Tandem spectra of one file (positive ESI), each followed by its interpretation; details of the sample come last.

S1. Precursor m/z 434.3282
69.0338 8 C4H5O+
95.0855 4 C7H11+
107.0855 12 C8H11+
108.0887 5
119.0855 100 C9H11+
120.0888 56
129.0546 4 C6H9O3+
135.0804 35 C9H11O+
136.0838 20
309.1584 4
Annotation: Best ion formula, uncertain: C26H44NO4+. This scan alone may not settle the call. Estimated probability 0.85. RT = 4.8 min

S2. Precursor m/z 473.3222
59.0608 100
81.0700 12 C6H9+
95.0855 18 C7H11+
107.0854 13 C8H11+
109.1012 13 C8H13+
119.0854 14 C9H11+
121.1012 14
133.1012 13
145.1012 10 C11H13+
147.1167 11 C11H15+
149.0960 9 C10H13O+
159.1168 16 C12H15+
161.1326 17 C12H17+
173.1323 16 C13H17+
175.1479 11 C13H19+
187.1481 9 C14H19+
189.1636 10 C14H21+
473.3270 33 precursor
Annotation: Ion C29H45O5+, likely [M+H]+ of C29H44O5; structure open. Estimated probability 0.86. RT = 4.8 min

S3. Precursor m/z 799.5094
337.2527 4 C24H33O+
355.2636 19 C24H35O2+
356.2666 6
373.2733 18
374.2771 6
411.2505 100
412.2530 23
437.1941 4
Annotation: Best ion formula, uncertain: C48H72NaO8+. Estimated probability 0.50. RT = 4.8 min

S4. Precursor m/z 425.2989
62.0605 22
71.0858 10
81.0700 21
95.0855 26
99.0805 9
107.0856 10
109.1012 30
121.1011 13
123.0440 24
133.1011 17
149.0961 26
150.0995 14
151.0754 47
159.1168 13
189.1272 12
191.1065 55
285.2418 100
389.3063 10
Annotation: Formula candidates: C23H41N2O5+ (score 0.63, explains 97%). If right, neutral C23H40N2O5, [M+H]+. If C23H41N2O5+: fragments: 285.2418 C17H33O3+, 191.1065 C12H15O2+, 189.1272 C13H17O+, 159.1168 C12H15+, 151.0754 C9H11O2+, 149.0961 C10H13O+, 123.0440 C7H7O2+, 109.1012 C8H13+, 107.0856 C8H11+, 99.0805 C6H11O+, 95.0855 C7H11+, 81.0700 C6H9+, 71.0858 C5H11+, 62.0605 C2H8NO+. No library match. RT = 4.8 min

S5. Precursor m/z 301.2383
67.0546 34 C5H7+
81.0700 61 C6H9+
83.0857 19 C6H11+
93.0699 25 C7H9+
95.0855 74 C7H11+
97.1012 21 C7H13+
107.0855 28 C8H11+
109.1012 76 C8H13+
121.1011 59
123.1168 32 C9H15+
133.1010 47
135.1167 32 C10H15+
147.1168 33 C11H15+
215.1795 26 C16H23+
233.1897 31 C16H25O+
251.2003 100 C16H27O2+
255.2107 62
269.2111 28 C16H29O3+
Annotation: Ion C17H33O4+, likely [M+H]+ of C17H32O4; structure open. This scan alone may not settle the call. Estimated probability 0.81. RT = 4.8 min.
Candidates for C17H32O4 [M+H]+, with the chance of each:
methyl 16-hydroxy-9-oxohexadecanoate, COC(=O)CCCCCCCC(=O)CCCCCCCO 0.40
methyl 16-hydroxy-8-oxohexadecanoate, COC(=O)CCCCCCC(=O)CCCCCCCCO 0.04
other 0.56

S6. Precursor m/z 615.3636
140.0682 6
146.0600 35 C9H8NO+
162.0550 61 C9H8NO2+
163.0585 5
190.0498 38 C10H8NO3+
208.0604 100 C10H10NO4+
209.0638 9
355.2632 31 C24H35O2+
356.2667 8
Annotation: Best ion formula, uncertain: C34H51N2O8+. Likely class: Steroids and steroid derivatives. Estimated probability 0.65. RT = 4.8 min

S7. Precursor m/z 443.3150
81.0700 23 C6H9+
85.0285 28 C4H5O2+
95.0855 26 C7H11+
107.0854 19 C8H11+
109.1012 27 C8H13+
119.0854 18 C9H11+
121.1011 16
123.1166 14 C9H15+
133.1009 17
135.1167 16 C10H15+
147.1167 15 C11H15+
149.0961 37 C10H13O+
150.0993 14
151.0753 69 C9H11O2+
159.1169 14 C12H15+
161.1326 14 C12H17+
191.1064 100 C12H15O2+
425.3491 16
Annotation: Ion C28H43O4+, likely [M+H]+ of C28H42O4; structure open. Likely class: Prenol lipids. Estimated probability 0.72. RT = 4.8 min

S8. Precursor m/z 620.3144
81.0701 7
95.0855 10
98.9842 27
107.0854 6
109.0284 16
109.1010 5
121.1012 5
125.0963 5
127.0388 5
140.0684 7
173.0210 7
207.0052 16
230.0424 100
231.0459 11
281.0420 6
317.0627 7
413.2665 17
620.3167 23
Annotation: By mass alone: 109.1010 C8H13+, 107.0854 C8H11+, 95.0855 C7H11+, 81.0701 C6H9+. No confident formula. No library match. RT = 4.9 min

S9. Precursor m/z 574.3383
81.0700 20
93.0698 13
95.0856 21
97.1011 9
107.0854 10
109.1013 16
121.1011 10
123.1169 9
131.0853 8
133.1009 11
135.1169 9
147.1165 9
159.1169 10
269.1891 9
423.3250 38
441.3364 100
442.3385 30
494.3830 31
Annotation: Neutral losses: SO3 to 494.3830. By mass alone: 159.1169 C12H15+, 147.1165 C11H15+, 135.1169 C10H15+, 131.0853 C10H11+, 123.1169 C9H15+, 109.1013 C8H13+, 107.0854 C8H11+, 97.1011 C7H13+, 95.0856 C7H11+, 93.0698 C7H9+, 81.0700 C6H9+. No confident formula. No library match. RT = 4.9 min

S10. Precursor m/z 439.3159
81.0700 31 C6H9+
95.0854 67 C7H11+
107.0855 37 C8H11+
109.1011 48 C8H13+
119.0854 25 C9H11+
121.1011 78
133.1010 47
135.1166 36 C10H15+
147.1167 25 C11H15+
149.0960 24 C10H13O+
149.1324 34 C11H17+
175.1480 30 C13H19+
177.1637 100 C13H21+
187.1481 24 C14H19+
189.1635 36 C14H21+
203.1793 32 C15H23+
299.2583 28 C18H35O3+
439.3177 42 precursor
Annotation: Best ion formula, uncertain: C27H44NaO3+. Another ion of the same compound would help confirm this. Estimated probability 0.55. RT = 4.9 min

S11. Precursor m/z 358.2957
67.0546 44 C5H7+
81.0701 76 C6H9+
83.0856 35 C6H11+
93.0699 45 C7H9+
95.0855 100 C7H11+
105.0701 35 C8H9+
107.0854 57 C8H11+
109.1012 68 C8H13+
119.0855 45 C9H11+
121.1011 69
133.1011 50
135.1168 66 C10H15+
147.1167 58 C11H15+
149.0963 47 C10H13O+
149.1323 45 C11H17+
161.1326 55 C12H17+
275.2005 39
293.2104 51
Annotation: Ion C20H40NO4+, likely [M+NH4]+ of C20H36O4; structure open. This scan alone may not settle the call. Estimated probability 0.85. RT = 4.9 min

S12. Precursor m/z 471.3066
81.0700 21 C6H9+
95.0855 32 C7H11+
107.0855 19 C8H11+
109.1012 21 C8H13+
119.0856 21 C9H11+
121.1011 18
133.1010 18
135.1168 17 C10H15+
145.1012 23 C11H13+
147.1167 17 C11H15+
149.1324 16 C11H17+
159.1170 22 C12H15+
161.1326 15 C12H17+
173.1324 24 C13H17+
175.1481 16 C13H19+
187.1481 16 C14H19+
453.2962 22
471.3083 100 precursor
Annotation: Best ion formula, uncertain: C29H43O5+. This scan alone may not settle the call. Estimated probability 0.82. RT = 4.9 min

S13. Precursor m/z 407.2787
69.0702 7 C5H9+
81.0700 10 C6H9+
93.0698 7 C7H9+
95.0855 16 C7H11+
109.1012 9 C8H13+
121.1011 10
126.0219 100
135.1168 7 C10H15+
307.2416 6 C23H31+
325.2521 22 C23H33O+
326.2556 7
335.2364 21 C24H31O+
336.2402 6
353.2474 56 C24H33O2+
354.2512 16
371.2581 44 C24H35O3+
372.2610 15
390.2672 15
Annotation: Ion C24H39O5+, likely [M+H]+ of C24H38O5; structure open. Estimated probability 0.94. RT = 4.9 min

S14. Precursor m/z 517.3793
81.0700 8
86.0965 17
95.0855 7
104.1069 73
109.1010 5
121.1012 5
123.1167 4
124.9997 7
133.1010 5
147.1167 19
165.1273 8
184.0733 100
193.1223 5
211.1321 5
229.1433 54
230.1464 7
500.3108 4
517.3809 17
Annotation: By mass alone: 147.1167 C11H15+, 104.1069 C5H14NO+, 95.0855 C7H11+, 86.0965 C5H12N+, 81.0700 C6H9+. Often a marker: 104.1069 (choline); isomers are possible. No confident formula. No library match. RT = 4.9 min

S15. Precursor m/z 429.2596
69.0702 9 C5H9+
81.0700 17 C6H9+
83.0857 11 C6H11+
95.0855 19 C7H11+
107.0855 13 C8H11+
109.1011 14 C8H13+
119.0854 9 C9H11+
121.1011 12
123.1167 9 C9H15+
133.1011 13
135.1167 11 C10H15+
147.1168 11 C11H15+
148.0038 39
159.1170 11 C12H15+
161.1324 10 C12H17+
411.3248 12
412.2489 17
429.2601 100 precursor
Annotation: Ion C24H38NaO5+, likely [M+Na]+ of C24H38O5; structure open. Another ion of the same compound would help confirm this. Estimated probability 0.89. RT = 4.9 min

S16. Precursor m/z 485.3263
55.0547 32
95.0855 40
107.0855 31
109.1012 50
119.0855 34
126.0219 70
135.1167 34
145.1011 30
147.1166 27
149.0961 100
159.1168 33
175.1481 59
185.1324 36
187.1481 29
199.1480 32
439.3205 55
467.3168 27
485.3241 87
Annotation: Neutral losses: H2O to 467.3168, CH2O2 to 439.3205. By mass alone: 159.1168 C12H15+, 147.1166 C11H15+, 145.1011 C11H13+, 135.1167 C10H15+, 119.0855 C9H11+, 109.1012 C8H13+, 107.0855 C8H11+, 95.0855 C7H11+, 55.0547 C4H7+. No confident formula. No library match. RT = 4.9 min

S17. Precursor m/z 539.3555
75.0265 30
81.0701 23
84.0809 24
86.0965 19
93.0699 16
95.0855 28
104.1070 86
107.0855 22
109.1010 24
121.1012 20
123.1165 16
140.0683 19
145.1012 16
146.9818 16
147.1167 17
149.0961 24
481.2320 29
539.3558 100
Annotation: By mass alone: 147.1167 C11H15+, 145.1012 C11H13+, 123.1165 C9H15+, 109.1010 C8H13+, 107.0855 C8H11+, 104.1070 C5H14NO+, 95.0855 C7H11+, 93.0699 C7H9+, 86.0965 C5H12N+, 84.0809 C5H10N+, 81.0701 C6H9+. Often a marker: 104.1070 (choline), 86.0965 (leucine or isoleucine immonium), 84.0809 (lysine or pipecolate immonium); isomers are possible. No confident formula. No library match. RT = 4.9 min

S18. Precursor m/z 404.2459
67.0546 13 C5H7+
69.0702 20 C5H9+
81.0700 41 C6H9+
93.0699 13 C7H9+
95.0855 41 C7H11+
97.1011 14 C7H13+
107.0854 15 C8H11+
109.1012 27 C8H13+
114.0914 19 C6H12NO+
121.1010 18
126.0219 36 C2H8NO3S+
135.1167 17 C10H15+
145.0606 25
149.0961 17 C10H13O+
279.2313 100 C18H31O2+
280.2348 25
311.1634 37
404.2424 14 precursor
Annotation: A weak lead: FA 18:2;O amide of taurine, C20H37NO5S, [M+H]+. Estimated probability 0.64. RT = 4.9 min

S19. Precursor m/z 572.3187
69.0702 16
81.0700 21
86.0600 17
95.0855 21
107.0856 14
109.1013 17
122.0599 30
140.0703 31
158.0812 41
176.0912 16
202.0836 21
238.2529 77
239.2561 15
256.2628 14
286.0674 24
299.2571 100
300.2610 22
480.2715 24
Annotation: By mass alone: 109.1013 C8H13+, 107.0856 C8H11+, 95.0855 C7H11+, 86.0600 C4H8NO+, 81.0700 C6H9+, 69.0702 C5H9+. Formula candidates: C25H51NO11P+ (score 0.18, explains 91%). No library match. RT = 4.9 min

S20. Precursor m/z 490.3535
81.0700 20 C6H9+
95.0855 34 C7H11+
107.0854 18 C8H11+
109.1011 23 C8H13+
121.1011 32
135.1167 20 C10H15+
147.1167 17 C11H15+
149.1325 27 C11H17+
165.0910 18 C10H13O2+
175.1481 19 C13H19+
177.1637 100 C13H21+
189.1636 25 C14H21+
193.1585 17 C13H21O+
203.1794 17 C15H23+
357.2787 25 C24H37O2+
409.3101 37 C28H41O2+
427.3204 20 C28H43O3+
455.3152 21 C29H43O4+
Annotation: Ion C29H48NO5+, likely [M+NH4]+ of C29H44O5; structure open. Estimated probability 0.89. RT = 4.9 min

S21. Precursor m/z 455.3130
81.0700 15 C6H9+
95.0855 30 C7H11+
104.1069 27
107.0855 19 C8H11+
109.1011 18 C8H13+
119.0855 16 C9H11+
121.1011 26
133.1010 16
135.1167 15 C10H15+
145.1011 14 C11H13+
147.1167 15 C11H15+
149.1325 19 C11H17+
159.1168 19 C12H15+
161.1325 13 C12H17+
173.1324 17 C13H17+
177.1637 33 C13H21+
187.1480 14 C14H19+
415.2817 100 C26H39O4+
Annotation: Best ion formula, uncertain: C29H43O4+. Possibly formed in the source. Estimated probability 0.72. RT = 4.9 min

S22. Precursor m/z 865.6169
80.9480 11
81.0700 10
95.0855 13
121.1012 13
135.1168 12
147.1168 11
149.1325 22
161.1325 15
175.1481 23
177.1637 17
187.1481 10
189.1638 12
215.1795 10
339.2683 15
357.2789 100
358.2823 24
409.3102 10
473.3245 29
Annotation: By mass alone: 161.1325 C12H17+, 149.1325 C11H17+, 147.1168 C11H15+, 135.1168 C10H15+, 95.0855 C7H11+, 81.0700 C6H9+. No confident formula. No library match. RT = 5.0 min

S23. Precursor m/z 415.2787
81.0700 8 C6H9+
95.0855 10 C7H11+
107.0855 11 C8H11+
109.1011 8 C8H13+
119.0854 10 C9H11+
121.1011 9
133.1011 9
135.1167 9 C10H15+
145.1011 9 C11H13+
147.1168 11 C11H15+
159.1168 10 C12H15+
161.1326 9 C12H17+
213.1636 6 C16H21+
355.2631 6 C24H35O2+
357.2787 26
397.3100 24
398.3135 8
415.2803 100 precursor
Annotation: Likely Deoxycholic acid, CC(CCC(=O)O)C1CCC2C3CCC4CC(O)CCC4(C)C3CC(O)C12C or a close isomer (C24H40O4, [M+Na]+). Likely class: Steroids and steroid derivatives. Estimated probability 0.82. RT = 5.0 min.
Candidates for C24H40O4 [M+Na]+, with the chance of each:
Deoxycholic acid, CC(CCC(=O)O)C1CCC2C3CCC4CC(O)CCC4(C)C3CC(O)C12C 0.11
1beta,3alpha-Dihydroxy-5beta-cholan-24-oic Acid, CC(CCC(=O)O)C1CCC2C3CCC4CC(O)CC(O)C4(C)C3CCC12C 0.10
CC(CCC(=O)O)C1CCC2C3CCC4CC(O)CCC4(C)C3C(O)CC12C 0.09
COC(=O)CC(C)C1CCC2C3C(O)CC4CC(O)CCC4(C)C3CCC12C 0.06
CC(CCC(=O)O)C1CCC2C3C(CCC12C)C1(C)CCCCC1CC3(O)O 0.06
other 0.58

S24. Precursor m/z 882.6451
95.0856 7 C7H11+
135.1167 7 C10H15+
149.1326 8 C11H17+
161.1326 7 C12H17+
175.1481 9 C13H19+
177.1637 17 C13H21+
189.1635 8 C14H21+
193.1589 7 C13H21O+
339.2677 12 C24H35O+
357.2789 100 C24H37O2+
358.2824 19
375.2892 7 C24H39O3+
409.3105 19 C28H41O2+
410.3210 8
427.3205 15 C28H43O3+
455.3144 6 C29H43O4+
473.3262 28 C29H45O5+
474.3286 7
Annotation: Best ion formula, uncertain: C53H88NO9+. Estimated probability 0.54. RT = 5.0 min

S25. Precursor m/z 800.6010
213.1639 5 C16H21+
319.2418 7 C24H31+
337.2525 34 C24H33O+
338.2561 9
355.2633 100 C24H35O2+
356.2666 25
357.2787 21 C24H37O2+
358.2824 4
373.2737 58 C24H37O3+
374.2772 15
408.3109 55 C24H42NO4+
409.3124 14
Annotation: Best ion formula, uncertain: C48H82NO8+. Another ion of the same compound would help confirm this. Estimated probability 0.77. RT = 5.0 min

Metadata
Source: Mus musculus
Acquired on: Q Exactive
Study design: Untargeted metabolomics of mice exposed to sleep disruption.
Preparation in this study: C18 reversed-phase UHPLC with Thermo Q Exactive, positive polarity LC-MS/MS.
Treatment: sleep disruption (group not specified)
Strain: C57BL/6N
Method: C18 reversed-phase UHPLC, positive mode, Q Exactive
Title: ONR MouseStudy
Repository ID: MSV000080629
